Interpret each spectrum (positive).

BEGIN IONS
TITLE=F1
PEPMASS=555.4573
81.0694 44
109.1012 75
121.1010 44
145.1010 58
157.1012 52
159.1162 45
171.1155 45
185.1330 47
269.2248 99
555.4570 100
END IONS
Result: Tentative composition C40H59O+. Retention time: 9.7 min.
Peak assignments: 555.4570 = precursor; 269.2248 = C20H29+; 185.1330 = C14H17+; 159.1162 = C12H15+; 157.1012 = C12H13+; 145.1010 = C11H13+; 121.1010 = C9H13+; 109.1012 = C8H13+; 81.0694 = C6H9+

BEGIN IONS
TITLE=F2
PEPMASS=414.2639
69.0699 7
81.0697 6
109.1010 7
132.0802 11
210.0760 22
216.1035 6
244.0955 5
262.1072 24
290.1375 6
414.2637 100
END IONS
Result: Ranked ion formulas (unconfirmed): C25H36NO4+ (score 0.81, explains 91%). Assuming C25H36NO4+: main product ions: 290.1375 C16H20NO4+, 262.1072 C14H16NO4+, 244.0955 C14H14NO3+, 210.0760 C10H12NO4+, 132.0802 C9H10N+, 109.1010 C8H13+, 81.0697 C6H9+, 69.0699 C5H9+. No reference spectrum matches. Retention time: 9.8 min.

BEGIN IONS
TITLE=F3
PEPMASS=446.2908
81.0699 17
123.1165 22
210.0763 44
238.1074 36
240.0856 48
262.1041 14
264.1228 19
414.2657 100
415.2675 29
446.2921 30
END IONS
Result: Tentative composition C26H40NO5+. Retention time: 9.7 min.
Peak assignments: 446.2921 = precursor; 414.2657 = C25H36NO4+; 264.1228 = C14H18NO4+; 240.0856 = C11H14NO5+; 238.1074 = C12H16NO4+; 210.0763 = C10H12NO4+; 123.1165 = C9H15+; 81.0699 = C6H9+

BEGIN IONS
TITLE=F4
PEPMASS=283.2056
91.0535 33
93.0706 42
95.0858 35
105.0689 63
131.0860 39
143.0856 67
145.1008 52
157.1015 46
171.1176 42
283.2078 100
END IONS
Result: Small ions: 171.1176 C13H15+, 157.1015 C12H13+, 145.1008 C11H13+, 143.0856 C11H11+, 131.0860 C10H11+, 95.0858 C7H11+, 93.0706 C7H9+, 91.0535 C7H7+. Often a marker: 91.0535 (benzyl or tropylium); isomers are possible. Formula: undetermined. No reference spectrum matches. Retention time: 9.8 min.

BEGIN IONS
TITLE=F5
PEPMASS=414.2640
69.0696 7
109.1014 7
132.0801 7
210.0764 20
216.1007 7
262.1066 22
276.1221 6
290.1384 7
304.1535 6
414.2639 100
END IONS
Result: Ranked ion formulas (unconfirmed): C25H36NO4+ (score 0.77, explains 84%). Assuming C25H36NO4+: fragments: 304.1535 C17H22NO4+, 290.1384 C16H20NO4+, 276.1221 C15H18NO4+, 262.1066 C14H16NO4+, 216.1007 C13H14NO2+, 210.0764 C10H12NO4+, 132.0801 C9H10N+, 109.1014 C8H13+, 69.0696 C5H9+. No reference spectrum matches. Retention time: 9.8 min.

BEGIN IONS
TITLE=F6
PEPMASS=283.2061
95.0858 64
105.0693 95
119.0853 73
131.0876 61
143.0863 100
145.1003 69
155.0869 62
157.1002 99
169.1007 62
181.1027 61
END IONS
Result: Small ions: 169.1007 C13H13+, 145.1003 C11H13+, 143.0863 C11H11+, 119.0853 C9H11+, 105.0693 C8H9+, 95.0858 C7H11+. Formula: undetermined. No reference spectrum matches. Retention time: 9.8 min.

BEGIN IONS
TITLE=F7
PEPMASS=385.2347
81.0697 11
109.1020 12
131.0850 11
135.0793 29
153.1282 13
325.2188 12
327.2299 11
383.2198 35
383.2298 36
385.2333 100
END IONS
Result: Ion C22H34NaO4+, likely [M+Na]+ of C22H34O4; structure open. Retention time: 9.7 min.

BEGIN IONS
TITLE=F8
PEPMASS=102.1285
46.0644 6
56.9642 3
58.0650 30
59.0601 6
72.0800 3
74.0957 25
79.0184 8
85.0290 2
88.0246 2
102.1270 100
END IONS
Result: Small ions: 74.0957 C4H12N+, 72.0800 C4H10N+, 58.0650 C3H8N+, 46.0644 C2H8N+. Formula: undetermined. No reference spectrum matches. Retention time: 9.6 min.

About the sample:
Organism or sample type: Dictyotales
Mass spectrometer: UHPLC-ESI-MS qTof
Preparation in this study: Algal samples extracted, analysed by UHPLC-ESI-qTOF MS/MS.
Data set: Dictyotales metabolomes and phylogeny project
